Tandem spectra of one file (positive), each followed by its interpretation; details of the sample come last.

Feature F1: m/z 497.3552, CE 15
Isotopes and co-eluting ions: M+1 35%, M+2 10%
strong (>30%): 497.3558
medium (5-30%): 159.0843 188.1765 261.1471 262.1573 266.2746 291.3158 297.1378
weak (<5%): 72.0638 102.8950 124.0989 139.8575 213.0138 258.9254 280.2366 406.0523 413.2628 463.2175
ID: No confident formula. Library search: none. It comes off at 643 s.

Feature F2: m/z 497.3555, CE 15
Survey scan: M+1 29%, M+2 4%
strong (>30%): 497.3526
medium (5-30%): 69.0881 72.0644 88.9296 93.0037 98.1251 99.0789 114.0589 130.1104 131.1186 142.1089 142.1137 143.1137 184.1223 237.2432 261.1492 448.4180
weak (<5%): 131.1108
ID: No confident formula. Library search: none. It comes off at 634 s.

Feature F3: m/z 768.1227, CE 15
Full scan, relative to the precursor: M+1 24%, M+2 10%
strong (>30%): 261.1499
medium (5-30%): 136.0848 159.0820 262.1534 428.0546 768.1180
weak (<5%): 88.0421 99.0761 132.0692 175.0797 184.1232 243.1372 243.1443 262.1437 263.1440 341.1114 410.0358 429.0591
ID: [M+H]+ of C21H36N7O16P3S, probably Coenzyme a, CC(C)(COP(=O)(O)OP(=O)(O)OCC1OC(n2cnc3c(N)ncnc32)C(O)C1OP(=O)(O)O)C(O)C(=O)NCCC(=O)NCCS. Class: Purine nucleotides. This scan alone may not settle the call. Estimated probability 0.72. It comes off at 631 s.
Structure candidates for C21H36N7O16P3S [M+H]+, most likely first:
- Coenzyme a, CC(C)(COP(=O)(O)OP(=O)(O)OCC1OC(n2cnc3c(N)ncnc32)C(O)C1OP(=O)(O)O)C(O)C(=O)NCCC(=O)NCCS: 0.72
- CC(C)(COP(=O)(O)OP(=O)(O)OCC1OC(n2cnc3c(N)ncnc32)C(OP(=O)(O)O)C1O)C(O)C(=O)NCCC(=O)NCCS: 0.08
- CC(C)(CC(O)C(=O)NCCC(=O)NCCS)OP(=O)(O)OP(=O)(O)OCC1OC(n2cnc3c(N)ncnc32)C(O)C1OP(=O)(O)O: 0.06
- CC(C)(COP(=O)(OCC1OC(n2cnc3c(N)ncnc32)C(O)C1OP(=O)(O)O)OP(=O)(O)O)C(O)C(=O)NCCC(=O)NCCS: 0.04
- not listed: 0.10

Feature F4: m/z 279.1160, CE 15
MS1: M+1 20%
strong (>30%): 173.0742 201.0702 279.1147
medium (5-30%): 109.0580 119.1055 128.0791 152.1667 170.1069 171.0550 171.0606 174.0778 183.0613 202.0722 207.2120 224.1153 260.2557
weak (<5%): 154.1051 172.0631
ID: Precursor loses C6H6 to 201.0702. No confident formula. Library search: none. It comes off at 645 s.

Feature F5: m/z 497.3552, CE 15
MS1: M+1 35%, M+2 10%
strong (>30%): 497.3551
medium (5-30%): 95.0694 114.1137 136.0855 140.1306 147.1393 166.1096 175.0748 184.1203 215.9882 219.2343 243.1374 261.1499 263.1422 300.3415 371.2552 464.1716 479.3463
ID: Precursor loses H2O to 479.3463. No confident formula. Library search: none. It comes off at 644 s.

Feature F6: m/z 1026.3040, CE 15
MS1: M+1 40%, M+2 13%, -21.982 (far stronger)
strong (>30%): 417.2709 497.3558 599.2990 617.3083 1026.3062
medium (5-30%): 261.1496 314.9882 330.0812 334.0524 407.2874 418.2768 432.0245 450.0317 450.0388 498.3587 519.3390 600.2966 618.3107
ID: Tentative composition C37H64N7NaO17P3S+. Another ion of the same compound would help confirm this. Estimated probability 0.61. It comes off at 635 s.

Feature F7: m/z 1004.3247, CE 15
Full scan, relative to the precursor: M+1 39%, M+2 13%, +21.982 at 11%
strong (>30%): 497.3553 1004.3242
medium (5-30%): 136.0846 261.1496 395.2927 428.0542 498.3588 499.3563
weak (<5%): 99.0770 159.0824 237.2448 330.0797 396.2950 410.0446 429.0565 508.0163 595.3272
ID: Tentative composition C37H65N7O17P3S+. This scan alone may not settle the call. Estimated probability 0.78. It comes off at 639 s.

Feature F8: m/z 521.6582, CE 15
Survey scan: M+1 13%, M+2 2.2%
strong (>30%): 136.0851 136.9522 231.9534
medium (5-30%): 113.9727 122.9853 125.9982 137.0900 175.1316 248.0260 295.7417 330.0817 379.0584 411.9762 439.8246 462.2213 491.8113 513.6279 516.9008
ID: Likely multiply charged ion. Another ion of the same compound would help confirm this. Estimated probability 0.90. It comes off at 636 s.

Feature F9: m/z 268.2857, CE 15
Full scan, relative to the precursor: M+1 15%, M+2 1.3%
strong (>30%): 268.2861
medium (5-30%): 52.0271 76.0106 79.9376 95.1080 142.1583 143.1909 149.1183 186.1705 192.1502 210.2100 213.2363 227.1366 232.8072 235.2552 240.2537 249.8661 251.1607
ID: Precursor loses C2H4 to 240.2537. No confident formula. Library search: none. It comes off at 642 s.

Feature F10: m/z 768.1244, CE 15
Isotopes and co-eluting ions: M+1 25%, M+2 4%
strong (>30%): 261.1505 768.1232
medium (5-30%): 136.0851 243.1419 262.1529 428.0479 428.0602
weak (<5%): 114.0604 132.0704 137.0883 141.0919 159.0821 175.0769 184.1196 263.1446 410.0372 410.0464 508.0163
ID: [M+H]+ of C21H36N7O16P3S, probably Coenzyme a, CC(C)(COP(=O)(O)OP(=O)(O)OCC1OC(n2cnc3c(N)ncnc32)C(O)C1OP(=O)(O)O)C(O)C(=O)NCCC(=O)NCCS. Class: Purine nucleotides. This scan alone may not settle the call. Estimated probability 0.70. It comes off at 640 s.
Structure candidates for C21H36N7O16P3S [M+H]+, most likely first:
- Coenzyme a, CC(C)(COP(=O)(O)OP(=O)(O)OCC1OC(n2cnc3c(N)ncnc32)C(O)C1OP(=O)(O)O)C(O)C(=O)NCCC(=O)NCCS: 0.70
- CC(C)(COP(=O)(O)OP(=O)(O)OCC1OC(n2cnc3c(N)ncnc32)C(OP(=O)(O)O)C1O)C(O)C(=O)NCCC(=O)NCCS: 0.09
- CC(C)(CC(O)C(=O)NCCC(=O)NCCS)OP(=O)(O)OP(=O)(O)OCC1OC(n2cnc3c(N)ncnc32)C(O)C1OP(=O)(O)O: 0.04
- not listed: 0.17

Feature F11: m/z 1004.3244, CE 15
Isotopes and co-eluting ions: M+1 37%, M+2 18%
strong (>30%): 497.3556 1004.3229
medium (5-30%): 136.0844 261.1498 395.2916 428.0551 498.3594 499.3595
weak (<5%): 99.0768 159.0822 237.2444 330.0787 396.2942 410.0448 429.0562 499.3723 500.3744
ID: The ion is C37H65N7O17P3S+. Class: Fatty Acyls. This scan alone may not settle the call. Estimated probability 0.93. It comes off at 661 s.

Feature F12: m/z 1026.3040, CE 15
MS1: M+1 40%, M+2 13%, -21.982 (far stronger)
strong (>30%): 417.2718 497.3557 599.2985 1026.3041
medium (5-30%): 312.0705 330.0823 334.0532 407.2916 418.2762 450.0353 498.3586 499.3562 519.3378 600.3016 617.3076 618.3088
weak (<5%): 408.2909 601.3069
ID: Tentative composition C37H64N7NaO17P3S+. Another ion of the same compound would help confirm this. Estimated probability 0.66. It comes off at 634 s.

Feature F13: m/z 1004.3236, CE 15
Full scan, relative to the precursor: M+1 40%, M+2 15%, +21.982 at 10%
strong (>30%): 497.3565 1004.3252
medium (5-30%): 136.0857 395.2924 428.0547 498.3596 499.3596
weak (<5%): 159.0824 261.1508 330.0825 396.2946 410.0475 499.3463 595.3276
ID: The ion is C37H65N7O17P3S+. Class: Fatty Acyls. This scan alone may not settle the call. Estimated probability 0.92. It comes off at 650 s.

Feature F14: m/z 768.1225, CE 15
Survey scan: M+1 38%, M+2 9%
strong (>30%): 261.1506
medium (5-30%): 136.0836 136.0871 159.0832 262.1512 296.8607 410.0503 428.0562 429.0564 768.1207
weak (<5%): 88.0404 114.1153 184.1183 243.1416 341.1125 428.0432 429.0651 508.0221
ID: [M+H]+ of C21H36N7O16P3S, probably Coenzyme a, CC(C)(COP(=O)(O)OP(=O)(O)OCC1OC(n2cnc3c(N)ncnc32)C(O)C1OP(=O)(O)O)C(O)C(=O)NCCC(=O)NCCS. This scan alone may not settle the call. Estimated probability 0.71. It comes off at 651 s.
Structure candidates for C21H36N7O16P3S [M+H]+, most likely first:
- Coenzyme a, CC(C)(COP(=O)(O)OP(=O)(O)OCC1OC(n2cnc3c(N)ncnc32)C(O)C1OP(=O)(O)O)C(O)C(=O)NCCC(=O)NCCS: 0.71
- CC(C)(COP(=O)(O)OP(=O)(O)OCC1OC(n2cnc3c(N)ncnc32)C(OP(=O)(O)O)C1O)C(O)C(=O)NCCC(=O)NCCS: 0.09
- CC(C)(COP(=O)(OCC1OC(n2cnc3c(N)ncnc32)C(O)C1OP(=O)(O)O)OP(=O)(O)O)C(O)C(=O)NCCC(=O)NCCS: 0.05
- CC(C)(CC(O)C(=O)NCCC(=O)NCCS)OP(=O)(O)OP(=O)(O)OCC1OC(n2cnc3c(N)ncnc32)C(O)C1OP(=O)(O)O: 0.04
- not listed: 0.11

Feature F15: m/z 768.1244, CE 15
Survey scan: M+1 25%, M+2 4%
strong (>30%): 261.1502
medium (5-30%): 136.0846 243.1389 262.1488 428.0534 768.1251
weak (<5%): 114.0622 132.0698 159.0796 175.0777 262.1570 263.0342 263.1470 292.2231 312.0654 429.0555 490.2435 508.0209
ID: [M+H]+ of C21H36N7O16P3S; best candidate, uncertain: Coenzyme a, CC(C)(COP(=O)(O)OP(=O)(O)OCC1OC(n2cnc3c(N)ncnc32)C(O)C1OP(=O)(O)O)C(O)C(=O)NCCC(=O)NCCS. This scan alone may not settle the call. Estimated probability 0.70. It comes off at 641 s.
Structure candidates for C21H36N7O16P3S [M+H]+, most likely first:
- Coenzyme a, CC(C)(COP(=O)(O)OP(=O)(O)OCC1OC(n2cnc3c(N)ncnc32)C(O)C1OP(=O)(O)O)C(O)C(=O)NCCC(=O)NCCS: 0.70
- CC(C)(COP(=O)(O)OP(=O)(O)OCC1OC(n2cnc3c(N)ncnc32)C(OP(=O)(O)O)C1O)C(O)C(=O)NCCC(=O)NCCS: 0.06
- CC(C)(CC(O)C(=O)NCCC(=O)NCCS)OP(=O)(O)OP(=O)(O)OCC1OC(n2cnc3c(N)ncnc32)C(O)C1OP(=O)(O)O: 0.06
- not listed: 0.18

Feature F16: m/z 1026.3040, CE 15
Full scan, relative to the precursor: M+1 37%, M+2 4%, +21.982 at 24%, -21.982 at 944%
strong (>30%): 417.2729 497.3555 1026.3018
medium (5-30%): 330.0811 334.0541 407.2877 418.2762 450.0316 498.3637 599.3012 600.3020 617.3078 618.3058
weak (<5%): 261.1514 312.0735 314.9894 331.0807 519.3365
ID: Tentative composition C37H64N7NaO17P3S+. Another ion of the same compound would help confirm this. Estimated probability 0.65. It comes off at 653 s.

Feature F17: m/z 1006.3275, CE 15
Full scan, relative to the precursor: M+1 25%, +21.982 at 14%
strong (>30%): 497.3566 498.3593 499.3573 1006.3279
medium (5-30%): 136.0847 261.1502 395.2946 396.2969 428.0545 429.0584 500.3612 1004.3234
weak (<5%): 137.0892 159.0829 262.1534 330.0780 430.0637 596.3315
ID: Tentative composition C37H65N7O17P3S+. The selected precursor is its M+2 isotope peak. Estimated probability 0.61. It comes off at 641 s.

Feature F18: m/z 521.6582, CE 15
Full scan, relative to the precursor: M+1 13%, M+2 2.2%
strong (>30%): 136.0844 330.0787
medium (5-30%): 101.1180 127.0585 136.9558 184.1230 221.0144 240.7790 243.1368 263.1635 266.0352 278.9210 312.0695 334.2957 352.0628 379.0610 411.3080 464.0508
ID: Likely multiply charged ion. Another ion of the same compound would help confirm this. Estimated probability 0.90. It comes off at 636 s.

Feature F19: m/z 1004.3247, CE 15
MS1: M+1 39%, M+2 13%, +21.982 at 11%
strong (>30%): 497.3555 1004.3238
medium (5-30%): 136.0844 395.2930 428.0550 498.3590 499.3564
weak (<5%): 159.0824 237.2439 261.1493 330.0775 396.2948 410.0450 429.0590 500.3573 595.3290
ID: Tentative composition C37H65N7O17P3S+. This scan alone may not settle the call. Estimated probability 0.78. It comes off at 640 s.

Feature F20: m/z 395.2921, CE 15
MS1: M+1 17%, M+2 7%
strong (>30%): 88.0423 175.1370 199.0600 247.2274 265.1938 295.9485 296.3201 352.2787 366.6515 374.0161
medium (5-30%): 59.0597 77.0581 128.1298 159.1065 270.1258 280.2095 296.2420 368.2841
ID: No confident formula. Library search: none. It comes off at 653 s.

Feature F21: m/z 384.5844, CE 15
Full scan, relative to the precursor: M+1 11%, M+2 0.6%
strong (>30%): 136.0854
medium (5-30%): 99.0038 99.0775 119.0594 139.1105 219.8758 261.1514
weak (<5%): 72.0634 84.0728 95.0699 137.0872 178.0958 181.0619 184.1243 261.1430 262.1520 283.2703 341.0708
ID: Likely multiply charged ion. Another ion of the same compound would help confirm this. Estimated probability 0.90. It comes off at 630 s.

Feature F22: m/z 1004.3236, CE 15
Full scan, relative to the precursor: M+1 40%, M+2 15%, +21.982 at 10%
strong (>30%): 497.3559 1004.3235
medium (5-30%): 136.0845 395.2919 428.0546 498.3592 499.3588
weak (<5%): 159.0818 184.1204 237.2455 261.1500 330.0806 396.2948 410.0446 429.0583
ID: The ion is C37H65N7O17P3S+. Class: Fatty Acyls. This scan alone may not settle the call. Estimated probability 0.92. It comes off at 651 s.

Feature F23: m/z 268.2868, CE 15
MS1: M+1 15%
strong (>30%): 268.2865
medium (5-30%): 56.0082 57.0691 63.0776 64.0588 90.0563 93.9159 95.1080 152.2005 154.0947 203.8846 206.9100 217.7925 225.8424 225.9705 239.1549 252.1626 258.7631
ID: No confident formula. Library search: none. It comes off at 651 s.

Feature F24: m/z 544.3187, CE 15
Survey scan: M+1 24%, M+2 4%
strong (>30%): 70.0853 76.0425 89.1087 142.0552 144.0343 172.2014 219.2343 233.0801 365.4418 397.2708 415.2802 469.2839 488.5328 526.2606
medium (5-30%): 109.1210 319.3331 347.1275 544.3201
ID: Precursor loses C2H5NO2 to 469.2839. No confident formula. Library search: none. It comes off at 638 s.

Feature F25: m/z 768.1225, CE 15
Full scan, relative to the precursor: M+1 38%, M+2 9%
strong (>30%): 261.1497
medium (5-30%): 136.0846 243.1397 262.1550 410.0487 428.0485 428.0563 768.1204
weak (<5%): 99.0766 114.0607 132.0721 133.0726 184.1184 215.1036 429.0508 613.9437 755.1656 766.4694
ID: [M+H]+ of C21H36N7O16P3S, probably Coenzyme a, CC(C)(COP(=O)(O)OP(=O)(O)OCC1OC(n2cnc3c(N)ncnc32)C(O)C1OP(=O)(O)O)C(O)C(=O)NCCC(=O)NCCS. This scan alone may not settle the call. Estimated probability 0.71. It comes off at 650 s.
Structure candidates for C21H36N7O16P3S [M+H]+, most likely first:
- Coenzyme a, CC(C)(COP(=O)(O)OP(=O)(O)OCC1OC(n2cnc3c(N)ncnc32)C(O)C1OP(=O)(O)O)C(O)C(=O)NCCC(=O)NCCS: 0.71
- CC(C)(COP(=O)(O)OP(=O)(O)OCC1OC(n2cnc3c(N)ncnc32)C(OP(=O)(O)O)C1O)C(O)C(=O)NCCC(=O)NCCS: 0.09
- CC(C)(COP(=O)(OCC1OC(n2cnc3c(N)ncnc32)C(O)C1OP(=O)(O)O)OP(=O)(O)O)C(O)C(=O)NCCC(=O)NCCS: 0.05
- CC(C)(CC(O)C(=O)NCCC(=O)NCCS)OP(=O)(O)OP(=O)(O)OCC1OC(n2cnc3c(N)ncnc32)C(O)C1OP(=O)(O)O: 0.04
- not listed: 0.11

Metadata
Instrument: Waters SYNAPT G2-S
